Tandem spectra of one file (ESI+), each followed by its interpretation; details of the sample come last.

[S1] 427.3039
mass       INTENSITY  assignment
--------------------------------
394.8302   4
380.9076   8
286.9201   20
277.2131   7
233.1879   19
165.0905   34         C10H13O2+
147.0800   7          C10H11O+
133.0854   34
121.0644   61         C8H9O+
89.0594    88
72.0368    100
57.0700    52         C4H9+
56.9752    4
Ion formula C24H43O6+; adduct and structure open. Observed at 31.3 min.

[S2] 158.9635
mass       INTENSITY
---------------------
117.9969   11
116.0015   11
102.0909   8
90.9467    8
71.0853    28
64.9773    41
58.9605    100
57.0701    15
No annotation. Observed at 31.3 min.

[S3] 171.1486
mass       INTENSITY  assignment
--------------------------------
171.1484   100        precursor
148.9888   9
148.9769   2
141.1406   2
141.1292   2
113.9631   2
111.9834   2
89.0706    73         C3H9N2O+
83.0853    3
72.9370    2
72.0441    30         C3H6NO+
70.9579    2
Likely formula C9H18N2O ([M+H]+, ion C9H19N2O+). Observed at 31.3 min.
Possible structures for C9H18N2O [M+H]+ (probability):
14% 3-Cyclohexyl-1,1-dimethylurea, CN(C)C(=O)NC1CCCCC1
86% something else

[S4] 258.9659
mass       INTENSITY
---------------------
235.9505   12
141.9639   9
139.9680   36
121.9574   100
Reads as inorganic or metal-containing ion. Observed at 31.3 min.

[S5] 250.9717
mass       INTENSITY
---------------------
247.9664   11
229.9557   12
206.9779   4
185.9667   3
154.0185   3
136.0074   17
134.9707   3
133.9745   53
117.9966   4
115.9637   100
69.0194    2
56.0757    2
Reads as inorganic or metal-containing ion. Observed at 31.4 min.

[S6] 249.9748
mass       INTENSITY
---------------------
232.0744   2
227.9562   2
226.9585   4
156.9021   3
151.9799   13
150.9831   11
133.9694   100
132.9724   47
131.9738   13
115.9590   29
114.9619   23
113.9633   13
Reads as inorganic or metal-containing ion. Observed at 31.4 min.

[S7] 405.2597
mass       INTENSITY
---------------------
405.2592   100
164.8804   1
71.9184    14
Ion formula C22H38NaO5+; adduct and structure open. This ion alone may not settle the call. Observed at 31.4 min.

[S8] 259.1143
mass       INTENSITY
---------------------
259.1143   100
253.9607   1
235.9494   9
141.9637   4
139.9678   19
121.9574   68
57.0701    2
Reads as inorganic or metal-containing ion. Observed at 31.4 min.

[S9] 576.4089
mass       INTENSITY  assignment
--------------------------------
488.8805   10
394.8961   10
277.2151   47         C18H29O2+
233.1890   32         C16H25O+
223.9629   5
177.1113   14         C8H17O4+
165.0903   12         C10H13O2+
158.9625   6
147.0800   9          C10H11O+
133.0852   65         C6H13O3+
121.0650   20         C8H9O+
106.9579   5
89.0593    100        C4H9O2+
87.0438    13         C4H7O2+
77.0998    6
76.8964    6
57.0700    27         C4H9+
Tentatively Anapoe-X-114, CC(C)(C)CC(C)(C)c1ccc(OCCOCCOCCOCCOCCOCCOCCOCCO)cc1 or a related isomer (C30H54O9, [M+NH4]+). Observed at 31.4 min.
Possible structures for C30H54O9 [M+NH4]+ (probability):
32% Anapoe-X-114, CC(C)(C)CC(C)(C)c1ccc(OCCOCCOCCOCCOCCOCCOCCOCCO)cc1
11% CCCCCCCCc1ccc(OCCOCCOCCOCCOCCOCCOCCOCCO)cc1
57% something else

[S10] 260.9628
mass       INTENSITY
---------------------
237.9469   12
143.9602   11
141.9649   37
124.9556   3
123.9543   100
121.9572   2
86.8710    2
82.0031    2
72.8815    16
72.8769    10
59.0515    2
Reads as inorganic or metal-containing ion. Observed at 31.5 min.

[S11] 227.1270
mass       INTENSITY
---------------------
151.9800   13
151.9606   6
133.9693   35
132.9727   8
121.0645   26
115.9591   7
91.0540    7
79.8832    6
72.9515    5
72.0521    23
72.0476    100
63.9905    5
By mass alone: 121.0645 C8H9O+, 91.0540 C7H7+. Observed at 31.5 min.

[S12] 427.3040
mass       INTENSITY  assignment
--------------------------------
402.8013   5
309.9366   6
304.9296   5
286.9203   20
277.2155   9          C18H29O2+
233.1884   27         C16H25O+
209.1173   8          C12H17O3+
177.1121   6
165.0901   55         C10H13O2+
147.0803   9          C10H11O+
133.0852   35
121.0643   100        C8H9O+
93.8641    4
89.0593    99
87.0435    6          C4H7O2+
57.0700    63         C4H9+
Tentatively CC(C)(C)CC(C)(C)c1ccc(OCCOCCOCCOCCOCCO)cc1 or a related isomer (C24H42O6, [M+H]+). Observed at 31.5 min.
Possible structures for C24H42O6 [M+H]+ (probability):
39% CC(C)(C)CC(C)(C)c1ccc(OCCOCCOCCOCCOCCO)cc1
61% something else

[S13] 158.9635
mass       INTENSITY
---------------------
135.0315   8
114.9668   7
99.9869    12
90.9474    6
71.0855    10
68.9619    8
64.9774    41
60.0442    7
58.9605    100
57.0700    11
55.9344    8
Unknown. Observed at 31.5 min.

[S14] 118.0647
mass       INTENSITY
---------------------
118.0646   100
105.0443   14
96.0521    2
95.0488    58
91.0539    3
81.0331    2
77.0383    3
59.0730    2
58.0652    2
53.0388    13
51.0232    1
Ion formula probably C8H8N+. Observed at 31.5 min.

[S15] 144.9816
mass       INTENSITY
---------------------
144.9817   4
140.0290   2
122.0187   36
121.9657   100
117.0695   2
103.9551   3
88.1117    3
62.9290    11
Reads as inorganic or metal-containing ion. Observed at 31.5 min.

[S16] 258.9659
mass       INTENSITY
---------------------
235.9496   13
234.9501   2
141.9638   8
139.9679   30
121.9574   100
Reads as inorganic or metal-containing ion. Observed at 31.5 min.

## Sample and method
Source: Staphylococcus aureus
Mass spectrometer: Q Exactive Plus
Run details: strain: SA113; extract: trypsin digest in MeOH/H2O 1:1; material: purified lipoprotein Lpl1 tryptic digest
Data set: Staphylococcus aureus lipopeptides
